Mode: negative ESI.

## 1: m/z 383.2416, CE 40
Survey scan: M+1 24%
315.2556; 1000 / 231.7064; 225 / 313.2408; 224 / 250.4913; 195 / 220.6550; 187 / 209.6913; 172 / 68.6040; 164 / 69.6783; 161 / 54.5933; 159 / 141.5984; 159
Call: Best ion formula, uncertain: C19H36NaO6-. This ion alone may not settle the call. Much of the strong signal is not assigned to this ion. RT 12.8 min.

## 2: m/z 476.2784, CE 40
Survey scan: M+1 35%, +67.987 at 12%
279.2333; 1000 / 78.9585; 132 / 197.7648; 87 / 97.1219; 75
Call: Probably LPE 18:2, C23H44NO7P, as [M-H]-. (p = 0.81). RT 12.7 min.
Fragment ions: 78.9585: O3P-; 279.2333: C18H31O2- (C5H12NO5P lost)

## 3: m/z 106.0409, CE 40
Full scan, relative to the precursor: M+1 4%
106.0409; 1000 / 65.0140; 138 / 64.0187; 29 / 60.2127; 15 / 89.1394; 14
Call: Likely formula C5H5N3 ([M-H]-, ion C5H4N3-). (p = 0.89). RT 12.8 min.
Fragment ions: 64.0187: C4H2N- (CH2N2 lost); 65.0140: C3HN2- (C2H3N lost); 106.0409: precursor

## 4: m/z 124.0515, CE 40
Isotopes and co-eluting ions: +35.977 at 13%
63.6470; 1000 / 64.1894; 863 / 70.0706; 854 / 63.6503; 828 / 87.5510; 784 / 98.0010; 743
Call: Best ion formula, uncertain: C5H6N3O-. A better scan would help confirm this. Much of the strong signal is not assigned to this ion. RT 12.9 min.

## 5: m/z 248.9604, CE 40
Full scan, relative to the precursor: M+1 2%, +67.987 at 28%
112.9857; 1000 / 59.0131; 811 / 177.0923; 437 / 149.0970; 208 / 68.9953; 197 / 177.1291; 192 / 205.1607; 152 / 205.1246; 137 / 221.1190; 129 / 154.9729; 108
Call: Reads as inorganic or metal-containing ion. A better scan would help confirm this. (p = 0.78). RT 12.9 min.

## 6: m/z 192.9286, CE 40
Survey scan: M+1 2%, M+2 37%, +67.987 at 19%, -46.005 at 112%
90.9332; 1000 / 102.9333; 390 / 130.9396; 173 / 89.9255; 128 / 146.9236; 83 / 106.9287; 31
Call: Reads as inorganic or metal-containing ion. (p = 0.80). RT 12.9 min.

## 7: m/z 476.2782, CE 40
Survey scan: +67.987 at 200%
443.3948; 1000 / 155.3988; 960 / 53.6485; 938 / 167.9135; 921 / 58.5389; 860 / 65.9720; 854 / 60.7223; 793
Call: Best ion formula, uncertain: C23H43NO7P-. A better scan would help confirm this. Much of the strong signal is not assigned to this ion. RT 12.9 min.

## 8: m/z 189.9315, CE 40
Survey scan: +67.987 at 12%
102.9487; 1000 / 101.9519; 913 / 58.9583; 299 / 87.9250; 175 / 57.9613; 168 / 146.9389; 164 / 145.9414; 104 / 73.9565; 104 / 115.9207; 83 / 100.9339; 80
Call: Reads as inorganic or metal-containing ion. (p = 0.80). RT 12.8 min.

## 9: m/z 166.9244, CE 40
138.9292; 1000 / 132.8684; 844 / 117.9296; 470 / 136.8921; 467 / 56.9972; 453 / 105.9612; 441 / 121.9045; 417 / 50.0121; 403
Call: Reads as inorganic or metal-containing ion. (p = 0.65). RT 12.8 min.

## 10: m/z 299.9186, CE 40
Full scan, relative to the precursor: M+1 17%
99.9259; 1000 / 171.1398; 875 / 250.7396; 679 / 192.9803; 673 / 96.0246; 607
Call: Reads as inorganic or metal-containing ion. (p = 0.65). RT 12.9 min.

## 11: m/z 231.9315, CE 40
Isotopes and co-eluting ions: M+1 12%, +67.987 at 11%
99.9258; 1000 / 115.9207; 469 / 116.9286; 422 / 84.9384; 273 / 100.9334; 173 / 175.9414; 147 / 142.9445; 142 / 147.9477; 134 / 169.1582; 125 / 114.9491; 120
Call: Reads as inorganic or metal-containing ion. (p = 0.80). RT 12.8 min.

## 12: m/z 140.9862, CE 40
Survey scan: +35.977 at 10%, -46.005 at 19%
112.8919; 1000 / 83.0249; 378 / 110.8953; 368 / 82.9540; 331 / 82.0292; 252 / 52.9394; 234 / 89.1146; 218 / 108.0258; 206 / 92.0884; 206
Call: Reads as inorganic or metal-containing ion. (p = 0.80). RT 12.8 min.

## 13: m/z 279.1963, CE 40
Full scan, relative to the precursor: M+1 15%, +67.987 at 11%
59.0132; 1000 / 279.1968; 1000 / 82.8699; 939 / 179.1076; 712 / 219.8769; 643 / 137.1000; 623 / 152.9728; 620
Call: Tentatively the lipid FA 17:3;O (C17H28O3, [M-H]-). Much of the strong signal is not assigned to this ion. RT 12.9 min.

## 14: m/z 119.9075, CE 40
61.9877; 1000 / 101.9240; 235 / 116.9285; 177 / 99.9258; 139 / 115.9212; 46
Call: Reads as inorganic or metal-containing ion. (p = 0.80). RT 12.9 min.

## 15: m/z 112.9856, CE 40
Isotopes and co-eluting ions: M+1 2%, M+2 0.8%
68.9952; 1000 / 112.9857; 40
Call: Likely Trifluoroacetic acid, O=C(O)C(F)(F)F (C2HF3O2, [M-H]-). (p = 0.81). RT 12.9 min.
Chance of each structure for C2HF3O2 [M-H]-: Trifluoroacetic acid, O=C(O)C(F)(F)F 0.81; other 0.19
Fragment ions: 68.9952: CF3- (CO2 lost); 112.9857: precursor

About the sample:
Source: Canis lupus familiaris
Instrument: Thermo Q Exactive Orbitrap
Preparation in this study: Serum (100 µL) precipitated with 8:1:1 acetonitrile:methanol:acetone, dried, reconstituted in 0.1% formic acid; reversed-phase C18-PFP UHPLC, Q Exactive Orbitrap, positive and negative ESI separate injections.
Material: serum
Sample: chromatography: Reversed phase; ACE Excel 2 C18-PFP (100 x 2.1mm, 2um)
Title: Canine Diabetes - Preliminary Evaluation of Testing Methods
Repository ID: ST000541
